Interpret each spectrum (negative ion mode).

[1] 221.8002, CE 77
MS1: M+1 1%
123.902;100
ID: Likely inorganic or metal-containing ion. (p = 0.80). Elutes at 11.1 min.

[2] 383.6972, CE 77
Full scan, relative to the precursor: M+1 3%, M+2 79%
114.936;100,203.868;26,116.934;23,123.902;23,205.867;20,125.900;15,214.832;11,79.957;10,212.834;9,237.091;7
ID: Likely inorganic or metal-containing ion. (p = 0.80). Elutes at 11.2 min.

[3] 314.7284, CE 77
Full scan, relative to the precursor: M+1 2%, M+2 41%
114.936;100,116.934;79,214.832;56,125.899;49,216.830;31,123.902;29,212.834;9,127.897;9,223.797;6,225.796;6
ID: Likely inorganic or metal-containing ion. (p = 0.80). Elutes at 11.2 min.

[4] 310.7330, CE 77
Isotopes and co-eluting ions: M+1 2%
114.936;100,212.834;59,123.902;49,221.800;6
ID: Likely inorganic or metal-containing ion. (p = 0.80). Elutes at 11.2 min.

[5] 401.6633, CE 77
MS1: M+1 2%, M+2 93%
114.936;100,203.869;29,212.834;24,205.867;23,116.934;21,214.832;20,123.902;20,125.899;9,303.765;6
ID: Likely inorganic or metal-containing ion. (p = 0.80). Elutes at 11.2 min.

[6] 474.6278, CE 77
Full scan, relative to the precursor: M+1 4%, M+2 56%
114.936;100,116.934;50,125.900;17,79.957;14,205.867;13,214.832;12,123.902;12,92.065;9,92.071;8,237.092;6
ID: Likely inorganic or metal-containing ion. (p = 0.80). Elutes at 11.2 min.

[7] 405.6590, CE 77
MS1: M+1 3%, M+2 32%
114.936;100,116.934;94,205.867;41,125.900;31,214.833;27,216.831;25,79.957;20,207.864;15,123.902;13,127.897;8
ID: Likely inorganic or metal-containing ion. (p = 0.80). Elutes at 11.2 min.

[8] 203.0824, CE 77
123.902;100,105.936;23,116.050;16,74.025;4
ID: Composition C11H11N2O2-; not identified further. Some main peaks are unassigned, so the spectrum may be mixed. The spectrum may be mixed. Elutes at 11.2 min.

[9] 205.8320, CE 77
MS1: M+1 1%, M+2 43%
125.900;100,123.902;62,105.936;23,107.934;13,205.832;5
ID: Likely inorganic or metal-containing ion. (p = 0.80). Elutes at 11.2 min.

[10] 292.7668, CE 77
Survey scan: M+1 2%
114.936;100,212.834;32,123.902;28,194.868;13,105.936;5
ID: Likely inorganic or metal-containing ion. (p = 0.80). Elutes at 11.2 min.

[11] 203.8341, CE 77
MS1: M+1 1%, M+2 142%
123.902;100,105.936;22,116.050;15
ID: Likely inorganic or metal-containing ion. (p = 0.80). Elutes at 11.2 min.

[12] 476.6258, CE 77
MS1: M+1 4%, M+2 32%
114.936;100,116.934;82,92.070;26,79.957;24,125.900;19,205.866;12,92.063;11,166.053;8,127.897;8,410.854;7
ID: Likely inorganic or metal-containing ion. (p = 0.80). Elutes at 11.2 min.

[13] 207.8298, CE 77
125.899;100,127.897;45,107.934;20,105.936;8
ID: Likely inorganic or metal-containing ion. (p = 0.80). Elutes at 11.2 min.

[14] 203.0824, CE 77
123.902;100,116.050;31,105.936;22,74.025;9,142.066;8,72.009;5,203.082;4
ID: Composition C11H11N2O2-; not identified further. Some main peaks are unassigned, so the spectrum may be mixed. The spectrum may be mixed. Elutes at 11.3 min.

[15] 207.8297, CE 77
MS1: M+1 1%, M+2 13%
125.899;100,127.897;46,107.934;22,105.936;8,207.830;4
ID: Likely inorganic or metal-containing ion. (p = 0.80). Elutes at 11.3 min.

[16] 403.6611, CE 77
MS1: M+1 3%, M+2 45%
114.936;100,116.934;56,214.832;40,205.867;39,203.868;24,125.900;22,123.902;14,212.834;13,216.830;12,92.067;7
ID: Likely inorganic or metal-containing ion. (p = 0.80). Elutes at 11.3 min.

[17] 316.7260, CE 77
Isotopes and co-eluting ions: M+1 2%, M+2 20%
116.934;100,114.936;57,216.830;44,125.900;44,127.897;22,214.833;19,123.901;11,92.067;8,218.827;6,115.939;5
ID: Likely inorganic or metal-containing ion. (p = 0.80). Elutes at 11.3 min.

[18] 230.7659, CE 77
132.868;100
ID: Likely inorganic or metal-containing ion. (p = 0.80). Elutes at 11.3 min.

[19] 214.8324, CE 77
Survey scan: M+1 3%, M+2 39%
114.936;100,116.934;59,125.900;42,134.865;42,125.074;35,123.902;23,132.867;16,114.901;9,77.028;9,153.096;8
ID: Likely inorganic or metal-containing ion. (p = 0.80). Elutes at 11.3 min.

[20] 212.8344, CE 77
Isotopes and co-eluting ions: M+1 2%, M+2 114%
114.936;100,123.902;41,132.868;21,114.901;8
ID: Likely inorganic or metal-containing ion. (p = 0.80). Elutes at 11.3 min.

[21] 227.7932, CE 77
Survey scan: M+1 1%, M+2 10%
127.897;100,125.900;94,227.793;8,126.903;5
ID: Likely inorganic or metal-containing ion. (p = 0.80). Elutes at 11.3 min.

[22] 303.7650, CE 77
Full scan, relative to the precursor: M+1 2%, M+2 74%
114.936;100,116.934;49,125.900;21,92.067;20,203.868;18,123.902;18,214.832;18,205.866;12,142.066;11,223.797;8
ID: Likely inorganic or metal-containing ion. (p = 0.80). Elutes at 11.3 min.

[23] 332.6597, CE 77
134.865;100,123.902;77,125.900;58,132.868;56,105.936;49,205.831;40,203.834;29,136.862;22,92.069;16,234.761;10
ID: Likely inorganic or metal-containing ion. (p = 0.80). Elutes at 11.3 min.

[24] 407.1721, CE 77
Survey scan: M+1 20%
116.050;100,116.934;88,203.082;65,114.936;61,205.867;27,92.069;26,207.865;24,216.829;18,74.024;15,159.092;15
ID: Composition C22H23N4O4-; not identified further. Another ion of the same compound would help confirm this. Some main peaks are unassigned, so the spectrum may be mixed. Elutes at 11.3 min.

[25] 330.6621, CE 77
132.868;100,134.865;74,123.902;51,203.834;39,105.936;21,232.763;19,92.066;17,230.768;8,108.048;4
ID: Likely inorganic or metal-containing ion. (p = 0.80). Elutes at 11.3 min.

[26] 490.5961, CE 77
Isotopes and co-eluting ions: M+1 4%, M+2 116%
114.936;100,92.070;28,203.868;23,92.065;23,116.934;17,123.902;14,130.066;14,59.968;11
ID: Likely inorganic or metal-containing ion. (p = 0.80). Elutes at 11.4 min.

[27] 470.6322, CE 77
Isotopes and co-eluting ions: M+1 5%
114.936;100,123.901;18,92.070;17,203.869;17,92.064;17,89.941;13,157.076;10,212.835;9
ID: Likely inorganic or metal-containing ion. (p = 0.80). Elutes at 11.4 min.

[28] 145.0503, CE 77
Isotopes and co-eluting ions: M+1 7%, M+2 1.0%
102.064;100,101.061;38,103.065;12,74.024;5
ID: Composition C6H9O4-; not identified further. Some main peaks are unassigned, so the spectrum may be mixed. Elutes at 11.4 min.

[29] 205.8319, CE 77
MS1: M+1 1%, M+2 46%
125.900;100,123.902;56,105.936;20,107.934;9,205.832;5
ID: Likely inorganic or metal-containing ion. (p = 0.80). Elutes at 11.4 min.

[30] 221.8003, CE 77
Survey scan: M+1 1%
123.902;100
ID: Likely inorganic or metal-containing ion. (p = 0.80). Elutes at 11.4 min.

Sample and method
Instrument: Thermo Q Exactive Orbitrap
Method: MS/MS negative mode
Run type: pooled QC
This injection: material: Cultured cells; chromatography: HILIC; SeQuant ZIC-pHILIC (150 x 4.2 mm, 5 um)
Data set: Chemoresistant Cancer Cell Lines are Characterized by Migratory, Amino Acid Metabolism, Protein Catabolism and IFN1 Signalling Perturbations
